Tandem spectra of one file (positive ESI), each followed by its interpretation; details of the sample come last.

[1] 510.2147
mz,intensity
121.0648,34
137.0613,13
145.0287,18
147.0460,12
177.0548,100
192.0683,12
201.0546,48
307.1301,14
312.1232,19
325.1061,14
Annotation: [M+H]+ of C28H31NO8, probably Erythro-canabisine H, COc1cc(C(O)C(CO)Oc2ccc(C=CC(=O)NCCc3ccc(O)cc3)cc2OC)ccc1O. Likely class: Lignan glycosides. It comes off at 3.1 min.
Peak formulas, by exact mass: 121.0648 C8H9O+ from *CCc1ccc(O)cc1 | 145.0287 C9H5O2+ | 177.0548 C10H9O3+ feruloyl acylium | 201.0546 C12H9O3+ | 312.1232 C18H18NO4+ from *Oc1ccc(C=CC(=O)NCCc2ccc(O)cc2)cc1OC | 325.1061 C19H17O5+
Ranked candidates for C28H31NO8 [M+H]+: Erythro-canabisine H, COc1cc(C(O)C(CO)Oc2ccc(C=CC(=O)NCCc3ccc(O)cc3)cc2OC)ccc1O, p=0.74 | not listed, p=0.26

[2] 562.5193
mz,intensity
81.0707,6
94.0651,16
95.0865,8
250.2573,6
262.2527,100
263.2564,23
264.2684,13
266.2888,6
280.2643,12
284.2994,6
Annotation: Tentatively the lipid Cer 36:3;O2 (C36H67NO3, [M+H]+). It comes off at 6.8 min.
Peak formulas, by exact mass: 81.0707 C6H9+ | 94.0651 C6H8N+ | 95.0865 C7H11+ | 262.2527 C18H32N+ | 264.2684 C18H34N+ | 280.2643 C18H34NO+

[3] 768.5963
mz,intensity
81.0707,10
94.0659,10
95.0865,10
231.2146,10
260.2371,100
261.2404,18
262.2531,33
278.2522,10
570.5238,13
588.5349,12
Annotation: Tentatively the lipid HexCer 38:3;O3 (C44H81NO9, [M+H]+). It comes off at 6.9 min.
Peak formulas, by exact mass: 81.0707 C6H9+ | 94.0659 C6H8N+ | 95.0865 C7H11+ | 260.2371 C18H30N+ | 262.2531 C18H32N+ | 570.5238 C38H68NO2+ | 588.5349 C38H70NO3+

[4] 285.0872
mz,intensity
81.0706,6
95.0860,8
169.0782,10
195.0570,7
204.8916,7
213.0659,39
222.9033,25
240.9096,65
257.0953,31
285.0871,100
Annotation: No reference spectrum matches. No formula scored well. By mass alone: 95.0860 C7H11+, 81.0706 C6H9+. It comes off at 3.3 min.

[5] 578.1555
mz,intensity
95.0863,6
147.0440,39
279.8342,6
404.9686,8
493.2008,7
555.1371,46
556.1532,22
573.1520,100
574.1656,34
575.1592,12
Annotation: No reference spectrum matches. No formula scored well. By mass alone: 95.0863 C7H11+. It comes off at 4.4 min.

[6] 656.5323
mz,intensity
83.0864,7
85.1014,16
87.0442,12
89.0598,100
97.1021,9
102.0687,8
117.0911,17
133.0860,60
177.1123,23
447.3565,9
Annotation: [M+NH4]+ of C34H70O10; a weak lead is CCCCCCCCCCCCCCCCOCCOCCOCCOCCOCCOCCOCCOCCOCCO or something close to it. Likely class: Organooxygen compounds. It comes off at 5.9 min.
Peak formulas, by exact mass: 83.0864 C6H11+ | 85.1014 C6H13+ | 87.0442 C4H7O2+ | 97.1021 C7H13+ | 117.0911 C6H13O2+
Ranked candidates for C34H70O10 [M+NH4]+: CCCCCCCCCCCCCCCCOCCOCCOCCOCCOCCOCCOCCOCCOCCO, p=0.64 | not listed, p=0.36

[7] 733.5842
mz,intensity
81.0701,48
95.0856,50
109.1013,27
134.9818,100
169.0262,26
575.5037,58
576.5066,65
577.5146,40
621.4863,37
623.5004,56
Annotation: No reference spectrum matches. No formula scored well. By mass alone: 109.1013 C8H13+, 95.0856 C7H11+, 81.0701 C6H9+. It comes off at 6.8 min.

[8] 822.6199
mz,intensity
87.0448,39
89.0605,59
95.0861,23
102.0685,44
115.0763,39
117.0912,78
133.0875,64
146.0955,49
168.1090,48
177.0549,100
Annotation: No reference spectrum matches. No formula scored well. By mass alone: 115.0763 C6H11O2+, 95.0861 C7H11+, 89.0605 C4H9O2+, 87.0448 C4H7O2+. Commonly read as 89.0605 (polyethylene glycol unit), though other structures fit. It comes off at 6.4 min.

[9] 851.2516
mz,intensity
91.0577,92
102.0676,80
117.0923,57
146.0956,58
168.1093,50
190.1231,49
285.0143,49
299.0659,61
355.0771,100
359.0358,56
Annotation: Reads as siloxane background ion. A better scan would help confirm this. It comes off at 6.7 min.

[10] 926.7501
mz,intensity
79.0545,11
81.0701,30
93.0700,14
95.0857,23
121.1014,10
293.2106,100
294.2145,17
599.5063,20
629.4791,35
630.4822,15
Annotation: Best ion formula, uncertain: C57H100NO8+. It comes off at 6.4 min.
Peak formulas, by exact mass: 79.0545 C6H7+ | 81.0701 C6H9+ | 93.0700 C7H9+ | 95.0857 C7H11+ | 121.1014 C9H13+ | 293.2106 C18H29O3+ | 599.5063 C39H67O4+ | 629.4791 C39H65O6+

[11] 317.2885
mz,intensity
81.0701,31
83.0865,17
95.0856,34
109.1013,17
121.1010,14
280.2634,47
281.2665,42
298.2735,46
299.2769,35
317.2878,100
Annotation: C18H38NO3+; most likely C18H37NO3 as [M+H]+. No structure assigned. What was isolated is the M+1 isotope of that ion. It comes off at 4.7 min.

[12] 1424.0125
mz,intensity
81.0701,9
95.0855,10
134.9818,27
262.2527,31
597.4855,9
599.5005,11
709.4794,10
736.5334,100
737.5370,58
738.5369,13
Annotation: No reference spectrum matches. No formula scored well. By mass alone: 95.0855 C7H11+, 81.0701 C6H9+. It comes off at 6.3 min.

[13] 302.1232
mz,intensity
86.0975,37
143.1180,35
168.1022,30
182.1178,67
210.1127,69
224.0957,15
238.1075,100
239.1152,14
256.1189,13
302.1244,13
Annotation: Best ion formula, uncertain: C13H20NO7+. It comes off at 2.3 min.
Peak formulas, by exact mass: 86.0975 C5H12N+ | 168.1022 C9H14NO2+ | 182.1178 C10H16NO2+ | 210.1127 C11H16NO3+ | 238.1075 C12H16NO4+ | 239.1152 C12H17NO4+• | 256.1189 C12H18NO5+ | 302.1244 precursor

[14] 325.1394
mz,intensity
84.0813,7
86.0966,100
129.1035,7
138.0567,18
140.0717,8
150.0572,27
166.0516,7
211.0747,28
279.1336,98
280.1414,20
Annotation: C15H21N2O6+; most likely C15H20N2O6 as [M+H]+. No structure assigned. It comes off at 3.9 min.
Peak formulas, by exact mass: 84.0813 C5H10N+ | 86.0966 C5H12N+ | 140.0717 C7H10NO2+ | 211.0747 C14H11O2+ | 279.1336 C14H19N2O4+ | 280.1414 C14H20N2O4+•

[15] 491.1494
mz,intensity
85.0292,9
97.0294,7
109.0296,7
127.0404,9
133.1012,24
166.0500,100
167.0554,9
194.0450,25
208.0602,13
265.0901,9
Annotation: C19H27N2O13+; most likely C19H23NO13 as [M+NH4]+. No structure assigned. It comes off at 2.7 min.
Peak formulas, by exact mass: 85.0292 C4H5O2+ | 97.0294 C5H5O2+ | 133.1012 C10H13+ | 166.0500 C8H8NO3+ | 194.0450 C9H8NO4+ | 208.0602 C10H10NO4+
Ranked candidates for C19H23NO13 [M+NH4]+: COc1ccc2c(c1)OC(OC1OC(COC(=O)CC(=O)O)C(O)C(O)C1O)C(=O)N2OC (in silico), p=0.15 | not listed, p=0.85

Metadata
Species: Zea mays
Instrument: Q-Exactive
Study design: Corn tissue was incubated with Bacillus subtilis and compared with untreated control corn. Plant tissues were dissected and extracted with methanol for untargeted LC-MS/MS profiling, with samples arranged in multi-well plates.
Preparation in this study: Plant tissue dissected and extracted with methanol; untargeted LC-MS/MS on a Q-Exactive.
Extract: methanol
Treatment: untreated control
Material: corn plant tissue
Study: Corn-Bacillus Interaction V
